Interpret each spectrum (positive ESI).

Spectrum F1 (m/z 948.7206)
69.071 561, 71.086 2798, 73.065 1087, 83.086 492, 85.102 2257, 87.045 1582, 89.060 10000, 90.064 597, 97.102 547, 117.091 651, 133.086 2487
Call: Low-mass fragments fit 133.086 C6H13O3+, 117.091 C6H13O2+, 97.102 C7H13+, 89.060 C4H9O2+, 87.045 C4H7O2+, 85.102 C6H13+. Retention time: 8.6 min.

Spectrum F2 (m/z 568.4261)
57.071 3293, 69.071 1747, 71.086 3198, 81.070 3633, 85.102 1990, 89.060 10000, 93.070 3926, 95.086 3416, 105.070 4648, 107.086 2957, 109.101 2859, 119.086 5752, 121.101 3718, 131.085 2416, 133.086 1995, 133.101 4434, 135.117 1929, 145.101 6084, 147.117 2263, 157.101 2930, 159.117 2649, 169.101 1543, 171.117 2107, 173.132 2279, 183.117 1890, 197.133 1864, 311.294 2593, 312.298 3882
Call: Low-mass fragments fit 173.132 C13H17+, 171.117 C13H15+, 169.101 C13H13+, 159.117 C12H15+, 157.101 C12H13+, 147.117 C11H15+, 145.101 C11H13+, 135.117 C10H15+, 133.101 C10H13+, 133.086 C6H13O3+, 131.085 C10H11+, 119.086 C9H11+, 109.101 C8H13+, 107.086 C8H11+, 105.070 C8H9+, 95.086 C7H11+, 93.070 C7H9+, 89.060 C4H9O2+, 85.102 C6H13+, 81.070 C6H9+, 69.071 C5H9+. Retention time: 8.5 min.

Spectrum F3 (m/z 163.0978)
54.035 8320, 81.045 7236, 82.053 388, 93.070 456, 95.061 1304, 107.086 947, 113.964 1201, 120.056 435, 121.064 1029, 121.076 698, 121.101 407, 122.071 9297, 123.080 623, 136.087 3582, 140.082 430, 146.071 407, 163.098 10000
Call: Low-mass fragments fit 136.087 C7H10N3+, 123.080 C8H11O+, 122.071 C6H8N3+, 121.076 C7H9N2+, 107.086 C8H11+, 95.061 C5H7N2+, 81.045 C4H5N2+. Retention time: 8.4 min.

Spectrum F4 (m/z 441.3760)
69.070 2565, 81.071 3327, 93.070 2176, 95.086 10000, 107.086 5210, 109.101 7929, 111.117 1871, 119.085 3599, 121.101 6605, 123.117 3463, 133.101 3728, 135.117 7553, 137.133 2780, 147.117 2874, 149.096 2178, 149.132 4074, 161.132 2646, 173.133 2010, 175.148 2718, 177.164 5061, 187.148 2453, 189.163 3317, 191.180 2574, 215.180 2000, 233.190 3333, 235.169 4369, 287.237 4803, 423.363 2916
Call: Low-mass fragments fit 173.133 C13H17+, 161.132 C12H17+, 149.132 C11H17+, 149.096 C10H13O+, 147.117 C11H15+, 137.133 C10H17+, 135.117 C10H15+, 133.101 C10H13+, 123.117 C9H15+, 119.085 C9H11+, 111.117 C8H15+, 109.101 C8H13+, 107.086 C8H11+, 95.086 C7H11+, 93.070 C7H9+, 81.071 C6H9+, 69.070 C5H9+. Retention time: 8.3 min.

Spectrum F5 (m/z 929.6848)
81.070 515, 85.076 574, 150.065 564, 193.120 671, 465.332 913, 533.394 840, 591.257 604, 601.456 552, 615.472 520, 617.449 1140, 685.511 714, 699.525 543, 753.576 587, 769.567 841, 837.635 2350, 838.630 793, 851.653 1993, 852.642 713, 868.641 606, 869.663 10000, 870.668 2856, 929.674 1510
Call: Low-mass fragments fit 85.076 C4H9N2+, 81.070 C6H9+. Retention time: 8.4 min.

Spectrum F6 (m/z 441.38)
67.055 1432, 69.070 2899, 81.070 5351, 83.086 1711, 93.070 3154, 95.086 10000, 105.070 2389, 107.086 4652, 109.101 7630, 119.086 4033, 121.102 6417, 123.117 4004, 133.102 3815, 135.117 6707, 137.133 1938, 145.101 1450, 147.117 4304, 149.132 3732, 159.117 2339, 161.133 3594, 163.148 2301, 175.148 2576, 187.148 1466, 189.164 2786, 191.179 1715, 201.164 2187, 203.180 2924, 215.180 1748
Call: Low-mass fragments fit 161.133 C12H17+, 159.117 C12H15+, 149.132 C11H17+, 147.117 C11H15+, 145.101 C11H13+, 137.133 C10H17+, 135.117 C10H15+, 133.102 C10H13+, 123.117 C9H15+, 119.086 C9H11+, 109.101 C8H13+, 107.086 C8H11+, 105.070 C8H9+, 95.086 C7H11+, 93.070 C7H9+, 83.086 C6H11+, 81.070 C6H9+, 69.070 C5H9+, 67.055 C5H7+. Retention time: 8.4 min.

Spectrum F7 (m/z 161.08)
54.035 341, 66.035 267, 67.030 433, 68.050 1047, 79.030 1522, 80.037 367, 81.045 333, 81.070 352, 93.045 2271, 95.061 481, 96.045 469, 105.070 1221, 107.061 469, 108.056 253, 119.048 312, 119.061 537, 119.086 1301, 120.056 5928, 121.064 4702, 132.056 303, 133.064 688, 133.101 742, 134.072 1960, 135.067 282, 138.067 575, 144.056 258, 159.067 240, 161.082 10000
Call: Low-mass fragments fit 107.061 C6H7N2+, 96.045 C5H6NO+, 95.061 C5H7N2+, 93.045 C5H5N2+, 81.070 C6H9+, 81.045 C4H5N2+, 79.030 C4H3N2+. Retention time: 8.5 min.

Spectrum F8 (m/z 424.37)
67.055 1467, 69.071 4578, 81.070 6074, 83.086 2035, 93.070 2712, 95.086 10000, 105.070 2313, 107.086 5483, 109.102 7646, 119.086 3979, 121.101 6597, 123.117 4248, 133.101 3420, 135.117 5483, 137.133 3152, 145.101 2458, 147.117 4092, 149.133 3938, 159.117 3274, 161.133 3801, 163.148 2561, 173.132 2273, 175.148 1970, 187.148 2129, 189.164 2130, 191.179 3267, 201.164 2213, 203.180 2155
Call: Low-mass fragments fit 173.132 C13H17+, 163.148 C12H19+, 161.133 C12H17+, 159.117 C12H15+, 149.133 C11H17+, 147.117 C11H15+, 145.101 C11H13+, 137.133 C10H17+, 135.117 C10H15+, 133.101 C10H13+, 123.117 C9H15+, 119.086 C9H11+, 109.102 C8H13+, 107.086 C8H11+, 105.070 C8H9+, 95.086 C7H11+, 93.070 C7H9+, 83.086 C6H11+, 81.070 C6H9+. Retention time: 8.2 min.

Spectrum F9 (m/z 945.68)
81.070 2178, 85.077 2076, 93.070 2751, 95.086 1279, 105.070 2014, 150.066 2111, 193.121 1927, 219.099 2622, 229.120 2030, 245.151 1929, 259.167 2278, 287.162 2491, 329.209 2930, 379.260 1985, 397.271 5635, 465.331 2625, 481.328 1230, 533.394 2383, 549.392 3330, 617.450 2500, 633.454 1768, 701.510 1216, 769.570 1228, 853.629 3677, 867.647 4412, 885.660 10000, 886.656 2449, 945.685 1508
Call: Low-mass fragments fit 105.070 C8H9+, 95.086 C7H11+, 93.070 C7H9+, 85.077 C4H9N2+, 81.070 C6H9+. Retention time: 8.5 min.

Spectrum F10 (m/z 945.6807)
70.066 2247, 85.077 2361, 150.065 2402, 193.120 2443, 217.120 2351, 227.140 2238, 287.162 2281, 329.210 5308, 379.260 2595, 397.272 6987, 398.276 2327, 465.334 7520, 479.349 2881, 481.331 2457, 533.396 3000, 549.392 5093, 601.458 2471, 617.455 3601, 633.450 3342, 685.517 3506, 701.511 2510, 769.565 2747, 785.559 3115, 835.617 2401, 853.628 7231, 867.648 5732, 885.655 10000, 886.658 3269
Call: Low-mass fragments fit 85.077 C4H9N2+. Retention time: 8.4 min.

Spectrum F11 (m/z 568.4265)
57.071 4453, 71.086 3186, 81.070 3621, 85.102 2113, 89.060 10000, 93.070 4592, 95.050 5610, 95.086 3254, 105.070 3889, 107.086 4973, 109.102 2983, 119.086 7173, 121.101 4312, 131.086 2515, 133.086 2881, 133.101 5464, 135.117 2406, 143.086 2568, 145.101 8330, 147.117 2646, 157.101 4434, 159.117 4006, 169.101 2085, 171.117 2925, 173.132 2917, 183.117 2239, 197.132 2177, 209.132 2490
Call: Low-mass fragments fit 173.132 C13H17+, 171.117 C13H15+, 169.101 C13H13+, 159.117 C12H15+, 157.101 C12H13+, 147.117 C11H15+, 145.101 C11H13+, 143.086 C11H11+, 135.117 C10H15+, 133.101 C10H13+, 133.086 C6H13O3+, 131.086 C10H11+, 119.086 C9H11+, 109.102 C8H13+, 107.086 C8H11+, 105.070 C8H9+, 95.086 C7H11+, 95.050 C6H7O+, 93.070 C7H9+, 89.060 C4H9O2+, 85.102 C6H13+, 81.070 C6H9+. Retention time: 8.3 min.

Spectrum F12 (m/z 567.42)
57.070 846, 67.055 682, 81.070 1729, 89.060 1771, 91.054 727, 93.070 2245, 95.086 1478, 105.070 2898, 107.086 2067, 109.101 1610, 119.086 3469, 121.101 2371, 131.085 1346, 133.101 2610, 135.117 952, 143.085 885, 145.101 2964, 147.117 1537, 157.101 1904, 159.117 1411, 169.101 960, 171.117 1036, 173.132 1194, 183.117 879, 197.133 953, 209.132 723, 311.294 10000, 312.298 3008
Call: Low-mass fragments fit 173.132 C13H17+, 169.101 C13H13+, 159.117 C12H15+, 157.101 C12H13+, 147.117 C11H15+, 145.101 C11H13+, 143.085 C11H11+, 135.117 C10H15+, 133.101 C10H13+, 131.085 C10H11+, 119.086 C9H11+, 109.101 C8H13+, 107.086 C8H11+, 105.070 C8H9+, 95.086 C7H11+, 93.070 C7H9+, 91.054 C7H7+, 89.060 C4H9O2+, 81.070 C6H9+, 67.055 C5H7+, 57.070 C4H9+. Retention time: 8.4 min.

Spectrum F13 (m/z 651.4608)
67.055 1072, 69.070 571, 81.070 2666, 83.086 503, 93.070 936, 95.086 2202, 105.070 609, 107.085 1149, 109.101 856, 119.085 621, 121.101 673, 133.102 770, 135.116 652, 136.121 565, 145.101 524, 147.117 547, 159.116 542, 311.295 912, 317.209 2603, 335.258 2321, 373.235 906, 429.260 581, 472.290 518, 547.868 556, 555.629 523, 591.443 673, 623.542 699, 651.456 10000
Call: Low-mass fragments fit 147.117 C11H15+, 145.101 C11H13+, 133.102 C10H13+, 119.085 C9H11+, 109.101 C8H13+, 107.085 C8H11+, 105.070 C8H9+, 95.086 C7H11+, 93.070 C7H9+, 83.086 C6H11+, 81.070 C6H9+, 69.070 C5H9+, 67.055 C5H7+. Retention time: 8.3 min.

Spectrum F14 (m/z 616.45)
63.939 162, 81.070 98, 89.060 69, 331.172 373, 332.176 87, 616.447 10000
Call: Low-mass fragments fit 89.060 C4H9O2+, 81.070 C6H9+. Retention time: 8.3 min.

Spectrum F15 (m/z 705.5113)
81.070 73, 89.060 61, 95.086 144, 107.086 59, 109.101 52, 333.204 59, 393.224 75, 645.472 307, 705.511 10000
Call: Low-mass fragments fit 109.101 C8H13+, 107.086 C8H11+, 95.086 C7H11+, 89.060 C4H9O2+, 81.070 C6H9+. Retention time: 8.5 min.

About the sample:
Organism: Euphorbiaceae
Mass spectrometer: Q-Exactive Plus
Preparation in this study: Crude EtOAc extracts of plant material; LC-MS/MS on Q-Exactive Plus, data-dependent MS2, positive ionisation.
Setting: New Caledonia
Material: plant crude extract
Method: Q-Exactive Plus, ddMS2, positive mode
Extract: ethyl acetate
Data set: New Caledonian Euphorbiaceae part2
